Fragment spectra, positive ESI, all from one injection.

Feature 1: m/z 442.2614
LARGE:
169.1345 [C9H17N2O+],197.1290 [C10H17N2O2+]
MEDIUM:
110.0768,111.0773,129.1021 [C6H13N2O+],136.0808,185.1671,199.1135,213.1230 [C10H17N2O3+],246.1461 [C10H20N3O4+]
-> Ion formula probably C20H36N5O6+. This scan alone may not settle the call. Confidence 0.73. Retention 2.7 min.

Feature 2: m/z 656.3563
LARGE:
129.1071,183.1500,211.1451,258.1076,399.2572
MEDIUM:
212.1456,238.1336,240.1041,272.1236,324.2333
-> Not annotated. Retention 3.2 min.

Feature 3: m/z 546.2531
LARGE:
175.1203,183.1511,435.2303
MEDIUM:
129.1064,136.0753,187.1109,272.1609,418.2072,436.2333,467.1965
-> No annotation. Retention 3.5 min.

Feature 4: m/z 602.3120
LARGE:
183.1512,211.1432 [C9H17N5O+•],245.1256,377.1798 [C16H26N4NaO5+],489.2667 [C23H38N4NaO6+]
MEDIUM:
136.0785,217.1317 [C11H18N2NaO+],378.1827,392.2129,490.2673
-> Ion formula probably C28H45N5NaO8+. This ion alone may not settle the call. Confidence 0.71. Retention 3.9 min.

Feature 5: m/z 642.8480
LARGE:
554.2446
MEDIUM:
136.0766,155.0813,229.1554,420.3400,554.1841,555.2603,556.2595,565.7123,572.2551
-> Fragments with one fitting formula: 136.0766 C8H10NO+. Retention 4.8 min.

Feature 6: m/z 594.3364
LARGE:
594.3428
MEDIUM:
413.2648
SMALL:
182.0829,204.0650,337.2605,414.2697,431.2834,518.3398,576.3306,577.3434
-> The ion is C33H49NNaO7+. Retention 5.2 min.

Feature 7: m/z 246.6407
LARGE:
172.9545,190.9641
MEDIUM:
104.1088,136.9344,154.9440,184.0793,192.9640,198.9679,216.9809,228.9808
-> Likely inorganic or metal-containing ion. Confidence 0.65. Retention 6.1 min.

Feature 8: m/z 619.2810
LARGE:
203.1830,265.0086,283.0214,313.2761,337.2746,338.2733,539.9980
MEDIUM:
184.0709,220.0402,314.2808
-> Not annotated. Retention 6.2 min.

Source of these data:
Organism: Mus musculus
Instrument: maXis 4G
Extract: methanol-water (7:3)
Material: stomach
Treatment: PLT bile acid gavage
Study: Bile acids gavage experiment
